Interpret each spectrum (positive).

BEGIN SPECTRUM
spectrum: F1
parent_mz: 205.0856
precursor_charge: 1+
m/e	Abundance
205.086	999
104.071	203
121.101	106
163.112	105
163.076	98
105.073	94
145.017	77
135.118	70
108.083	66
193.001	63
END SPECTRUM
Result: Tentative composition C12H13O3+. RT 2.5 min.

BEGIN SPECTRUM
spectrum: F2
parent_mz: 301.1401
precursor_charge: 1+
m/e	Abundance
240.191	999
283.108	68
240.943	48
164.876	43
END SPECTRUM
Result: Tentative composition C16H22NaO4+. This scan alone may not settle the call. Much of the strong signal is not assigned to this ion. RT 2.5 min.

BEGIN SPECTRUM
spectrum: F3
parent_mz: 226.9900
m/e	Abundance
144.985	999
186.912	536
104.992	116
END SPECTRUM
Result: Probably not a sample metabolite as such: salt cluster ion, C4H7O5Na4+. RT 2.6 min.

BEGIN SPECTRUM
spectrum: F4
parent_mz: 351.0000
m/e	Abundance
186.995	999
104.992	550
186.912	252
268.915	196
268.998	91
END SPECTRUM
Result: Probably not a sample metabolite as such: salt cluster ion, C8H12O8Na5+. RT 2.7 min.

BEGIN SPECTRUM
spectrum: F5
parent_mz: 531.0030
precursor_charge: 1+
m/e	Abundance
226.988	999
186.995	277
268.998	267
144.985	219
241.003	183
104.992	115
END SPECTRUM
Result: Likely inorganic or metal-containing ion. This scan alone may not settle the call. RT 2.7 min.

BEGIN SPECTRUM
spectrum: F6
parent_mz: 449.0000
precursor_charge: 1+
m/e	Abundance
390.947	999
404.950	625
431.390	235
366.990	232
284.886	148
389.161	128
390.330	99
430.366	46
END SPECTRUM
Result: Likely inorganic or metal-containing ion. This scan alone may not settle the call. RT 2.8 min.

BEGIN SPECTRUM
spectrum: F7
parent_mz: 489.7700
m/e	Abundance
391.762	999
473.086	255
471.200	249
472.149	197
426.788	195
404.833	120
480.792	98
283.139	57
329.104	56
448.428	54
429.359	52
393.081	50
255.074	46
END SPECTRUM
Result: Likely inorganic or metal-containing ion. This scan alone may not settle the call. RT 3.0 min.

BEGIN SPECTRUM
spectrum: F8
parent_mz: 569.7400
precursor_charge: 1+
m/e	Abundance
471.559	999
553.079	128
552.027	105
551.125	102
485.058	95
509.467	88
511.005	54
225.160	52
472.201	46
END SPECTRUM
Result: Likely inorganic or metal-containing ion. This scan alone may not settle the call. RT 3.1 min.

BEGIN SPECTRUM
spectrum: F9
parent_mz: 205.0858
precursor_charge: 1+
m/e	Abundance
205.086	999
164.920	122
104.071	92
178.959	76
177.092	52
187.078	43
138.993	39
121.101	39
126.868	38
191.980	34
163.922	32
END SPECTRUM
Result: Tentative composition C12H13O3+. This scan alone may not settle the call. RT 3.1 min.

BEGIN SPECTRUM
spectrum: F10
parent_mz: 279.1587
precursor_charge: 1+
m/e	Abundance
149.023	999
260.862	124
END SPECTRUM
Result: Ion C16H23O4+, likely [M+H]+ of C16H22O4; structure open. Likely class: Benzene and substituted derivatives. RT 3.2 min.
Chance of each structure for C16H22O4 [M+H]+: Dibutyl phthalate, CCCCOC(=O)c1ccccc1C(=O)OCCCC: 0.30; MEHP, CCCCC(CC)COC(=O)c1ccccc1C(=O)O: 0.11; Diisobutyl phthalate, CC(C)COC(=O)c1ccccc1C(=O)OCC(C)C: 0.10; Octyl hydrogen phthalate, CCCCCCCCOC(=O)c1ccccc1C(=O)O: 0.06; not listed: 0.43
Peak assignments: m/z 149.023 C8H5O3+

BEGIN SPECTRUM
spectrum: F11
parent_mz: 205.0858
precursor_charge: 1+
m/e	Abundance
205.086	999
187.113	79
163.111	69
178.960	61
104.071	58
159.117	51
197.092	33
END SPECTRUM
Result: Tentative composition C12H13O3+. This scan alone may not settle the call. RT 3.5 min.

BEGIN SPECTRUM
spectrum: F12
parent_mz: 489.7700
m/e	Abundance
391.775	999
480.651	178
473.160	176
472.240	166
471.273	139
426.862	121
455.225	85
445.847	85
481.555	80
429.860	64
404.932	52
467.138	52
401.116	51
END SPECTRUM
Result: Likely inorganic or metal-containing ion. This scan alone may not settle the call. RT 3.6 min.

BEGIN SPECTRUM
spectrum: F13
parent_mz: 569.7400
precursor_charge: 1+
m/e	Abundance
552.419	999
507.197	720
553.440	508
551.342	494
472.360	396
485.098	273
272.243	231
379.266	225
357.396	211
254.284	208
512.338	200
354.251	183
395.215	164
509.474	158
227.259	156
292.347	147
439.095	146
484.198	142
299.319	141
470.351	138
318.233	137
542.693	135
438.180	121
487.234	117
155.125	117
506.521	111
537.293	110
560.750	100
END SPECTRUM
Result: Likely inorganic or metal-containing ion. This scan alone may not settle the call. RT 3.6 min.

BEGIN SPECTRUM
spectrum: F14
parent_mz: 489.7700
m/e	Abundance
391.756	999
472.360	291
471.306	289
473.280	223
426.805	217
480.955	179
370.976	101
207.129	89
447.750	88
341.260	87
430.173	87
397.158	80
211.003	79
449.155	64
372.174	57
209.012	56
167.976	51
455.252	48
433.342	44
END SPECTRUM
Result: Likely inorganic or metal-containing ion. This scan alone may not settle the call. RT 4.1 min.

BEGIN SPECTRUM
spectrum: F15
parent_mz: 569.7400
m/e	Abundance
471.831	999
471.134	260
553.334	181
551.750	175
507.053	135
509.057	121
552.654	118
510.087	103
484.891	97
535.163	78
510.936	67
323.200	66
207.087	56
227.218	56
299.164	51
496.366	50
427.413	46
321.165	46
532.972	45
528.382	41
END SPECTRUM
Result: Likely inorganic or metal-containing ion. This scan alone may not settle the call. RT 4.2 min.

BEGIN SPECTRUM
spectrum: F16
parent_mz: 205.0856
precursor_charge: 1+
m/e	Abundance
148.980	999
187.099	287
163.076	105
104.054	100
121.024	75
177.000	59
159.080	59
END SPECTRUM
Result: Tentative composition C12H13O3+. This scan alone may not settle the call. Much of the strong signal is not assigned to this ion. RT 4.4 min.

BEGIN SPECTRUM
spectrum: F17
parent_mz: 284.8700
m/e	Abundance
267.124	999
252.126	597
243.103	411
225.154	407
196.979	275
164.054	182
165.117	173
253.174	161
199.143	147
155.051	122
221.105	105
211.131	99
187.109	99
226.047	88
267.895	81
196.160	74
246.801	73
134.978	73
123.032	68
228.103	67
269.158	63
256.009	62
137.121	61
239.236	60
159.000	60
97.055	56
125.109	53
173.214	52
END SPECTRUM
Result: Likely inorganic or metal-containing ion. This scan alone may not settle the call. RT 4.7 min.

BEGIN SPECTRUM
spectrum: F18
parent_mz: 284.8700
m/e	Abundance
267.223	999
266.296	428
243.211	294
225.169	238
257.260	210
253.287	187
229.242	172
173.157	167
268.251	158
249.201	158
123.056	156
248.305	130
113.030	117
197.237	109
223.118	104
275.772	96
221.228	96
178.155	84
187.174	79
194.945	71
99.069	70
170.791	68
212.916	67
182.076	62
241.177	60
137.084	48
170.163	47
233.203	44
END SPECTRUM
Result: Likely inorganic or metal-containing ion. This scan alone may not settle the call. RT 5.0 min.

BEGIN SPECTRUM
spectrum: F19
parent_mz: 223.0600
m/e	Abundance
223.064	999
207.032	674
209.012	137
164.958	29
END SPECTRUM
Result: Likely siloxane background ion. RT 5.1 min.

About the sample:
MS platform: LTQ Velos ETD
Run type: blank
Method: LC-MS/MS lipidomics, positive mode
Data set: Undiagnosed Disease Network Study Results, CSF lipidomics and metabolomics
